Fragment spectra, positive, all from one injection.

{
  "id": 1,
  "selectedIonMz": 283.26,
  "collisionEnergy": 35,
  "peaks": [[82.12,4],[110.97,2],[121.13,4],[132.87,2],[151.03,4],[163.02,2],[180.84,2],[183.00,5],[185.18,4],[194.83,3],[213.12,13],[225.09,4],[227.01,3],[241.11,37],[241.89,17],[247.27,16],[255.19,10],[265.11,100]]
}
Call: Best ion formula, uncertain: C18H35O2+. A better scan would help confirm this. RT = 998 s

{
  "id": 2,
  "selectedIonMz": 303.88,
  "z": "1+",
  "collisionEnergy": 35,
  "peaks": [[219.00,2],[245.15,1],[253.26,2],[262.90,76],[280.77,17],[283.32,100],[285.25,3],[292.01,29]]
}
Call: Reads as inorganic or metal-containing ion. A better scan would help confirm this. RT = 305 s

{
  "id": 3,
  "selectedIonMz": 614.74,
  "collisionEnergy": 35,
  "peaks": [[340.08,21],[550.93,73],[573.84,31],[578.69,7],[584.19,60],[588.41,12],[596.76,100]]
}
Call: Reads as inorganic or metal-containing ion. RT = 375 s

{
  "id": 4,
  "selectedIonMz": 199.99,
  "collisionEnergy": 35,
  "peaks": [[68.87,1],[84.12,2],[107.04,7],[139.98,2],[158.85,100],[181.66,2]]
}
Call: Reads as inorganic or metal-containing ion. A better scan would help confirm this. RT = 433 s

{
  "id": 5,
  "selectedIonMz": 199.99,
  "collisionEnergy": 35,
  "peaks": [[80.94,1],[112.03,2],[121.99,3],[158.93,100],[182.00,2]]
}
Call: Reads as inorganic or metal-containing ion. The spectrum may be mixed. RT = 435 s

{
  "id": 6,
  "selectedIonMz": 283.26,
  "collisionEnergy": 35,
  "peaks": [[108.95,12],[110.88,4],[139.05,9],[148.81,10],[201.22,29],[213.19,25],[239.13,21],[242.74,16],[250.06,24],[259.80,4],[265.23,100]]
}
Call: Best ion formula, uncertain: C18H35O2+. A better scan would help confirm this. RT = 635 s

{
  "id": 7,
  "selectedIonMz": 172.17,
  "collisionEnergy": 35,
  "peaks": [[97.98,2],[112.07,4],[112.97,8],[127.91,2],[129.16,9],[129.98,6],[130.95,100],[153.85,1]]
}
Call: Best ion formula, uncertain: C10H22NO+. The spectrum may be mixed. RT = 439 s

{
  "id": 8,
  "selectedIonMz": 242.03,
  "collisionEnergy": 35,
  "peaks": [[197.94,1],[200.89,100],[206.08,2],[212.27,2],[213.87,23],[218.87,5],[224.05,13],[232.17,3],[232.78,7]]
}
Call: Reads as inorganic or metal-containing ion. RT = 308 s

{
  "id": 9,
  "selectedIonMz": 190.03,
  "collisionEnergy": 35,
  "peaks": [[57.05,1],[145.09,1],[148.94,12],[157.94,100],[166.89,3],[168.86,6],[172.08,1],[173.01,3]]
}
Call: Reads as inorganic or metal-containing ion. RT = 841 s

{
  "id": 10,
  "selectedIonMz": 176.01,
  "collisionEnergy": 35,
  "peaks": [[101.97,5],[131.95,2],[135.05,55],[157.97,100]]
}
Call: Reads as inorganic or metal-containing ion. RT = 582 s

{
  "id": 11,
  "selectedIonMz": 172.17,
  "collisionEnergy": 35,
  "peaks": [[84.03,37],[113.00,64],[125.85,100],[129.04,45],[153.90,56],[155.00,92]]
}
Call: Best ion formula, uncertain: C10H22NO+. RT = 487 s

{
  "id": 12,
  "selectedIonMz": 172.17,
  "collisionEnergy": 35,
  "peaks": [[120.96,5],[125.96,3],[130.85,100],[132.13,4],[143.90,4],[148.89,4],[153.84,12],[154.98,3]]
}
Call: Best ion formula, uncertain: C10H22NO+. The spectrum may be mixed. RT = 511 s

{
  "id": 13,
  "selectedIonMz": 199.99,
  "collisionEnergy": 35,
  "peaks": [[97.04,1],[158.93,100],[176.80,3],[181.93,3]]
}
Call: Reads as inorganic or metal-containing ion. RT = 407 s

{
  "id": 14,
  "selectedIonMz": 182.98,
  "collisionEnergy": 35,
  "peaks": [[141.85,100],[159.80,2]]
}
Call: Reads as inorganic or metal-containing ion. A better scan would help confirm this. RT = 373 s

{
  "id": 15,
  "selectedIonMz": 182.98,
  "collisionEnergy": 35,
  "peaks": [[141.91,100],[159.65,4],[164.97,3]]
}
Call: Reads as inorganic or metal-containing ion. A better scan would help confirm this. RT = 369 s

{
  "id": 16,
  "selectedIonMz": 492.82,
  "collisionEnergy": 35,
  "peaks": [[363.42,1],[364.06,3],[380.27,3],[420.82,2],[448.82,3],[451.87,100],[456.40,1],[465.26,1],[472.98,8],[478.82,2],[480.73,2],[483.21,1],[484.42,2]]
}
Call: Reads as inorganic or metal-containing ion. RT = 304 s

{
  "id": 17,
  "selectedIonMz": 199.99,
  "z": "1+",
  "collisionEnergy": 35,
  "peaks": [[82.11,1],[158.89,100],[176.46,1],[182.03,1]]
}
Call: Reads as inorganic or metal-containing ion. A better scan would help confirm this. RT = 512 s

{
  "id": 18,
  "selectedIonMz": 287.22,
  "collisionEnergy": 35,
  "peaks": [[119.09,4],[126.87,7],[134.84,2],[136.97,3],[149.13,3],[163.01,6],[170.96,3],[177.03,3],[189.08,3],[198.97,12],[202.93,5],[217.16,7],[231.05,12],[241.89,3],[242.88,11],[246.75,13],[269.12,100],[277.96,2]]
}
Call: Best ion formula, uncertain: C16H31O4+. A better scan would help confirm this. The spectrum may be mixed. RT = 755 s

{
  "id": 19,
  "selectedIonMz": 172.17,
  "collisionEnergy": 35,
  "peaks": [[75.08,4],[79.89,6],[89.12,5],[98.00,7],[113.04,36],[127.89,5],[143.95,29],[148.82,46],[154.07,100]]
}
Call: Best ion formula, uncertain: C10H22NO+. RT = 359 s

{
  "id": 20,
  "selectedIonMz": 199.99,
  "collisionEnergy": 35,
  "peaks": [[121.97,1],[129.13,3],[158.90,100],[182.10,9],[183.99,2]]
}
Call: Reads as inorganic or metal-containing ion. RT = 459 s

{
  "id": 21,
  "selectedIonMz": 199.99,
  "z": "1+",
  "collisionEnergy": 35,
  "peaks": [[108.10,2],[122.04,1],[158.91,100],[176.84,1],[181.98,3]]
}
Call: Reads as inorganic or metal-containing ion. RT = 385 s

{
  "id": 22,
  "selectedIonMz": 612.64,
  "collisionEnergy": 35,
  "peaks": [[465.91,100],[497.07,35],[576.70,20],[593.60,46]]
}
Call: Reads as inorganic or metal-containing ion. RT = 458 s

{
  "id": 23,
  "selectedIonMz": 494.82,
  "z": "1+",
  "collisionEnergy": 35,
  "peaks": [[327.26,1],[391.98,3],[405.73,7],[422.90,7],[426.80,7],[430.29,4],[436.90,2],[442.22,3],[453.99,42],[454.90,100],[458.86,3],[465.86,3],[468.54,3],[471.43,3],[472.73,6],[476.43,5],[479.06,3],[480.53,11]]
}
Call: Reads as inorganic or metal-containing ion. RT = 304 s

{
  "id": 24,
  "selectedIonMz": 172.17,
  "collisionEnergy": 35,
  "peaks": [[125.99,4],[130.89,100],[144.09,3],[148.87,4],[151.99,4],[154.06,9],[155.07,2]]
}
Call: Best ion formula, uncertain: C10H22NO+. RT = 410 s

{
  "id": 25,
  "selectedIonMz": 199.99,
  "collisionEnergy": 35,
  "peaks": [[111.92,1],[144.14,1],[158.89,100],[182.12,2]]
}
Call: Reads as inorganic or metal-containing ion. RT = 335 s

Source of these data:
Instrument: LTQ-FT (Thermo Fisher Scientific)
Sample metadata: a blank or control run
Project: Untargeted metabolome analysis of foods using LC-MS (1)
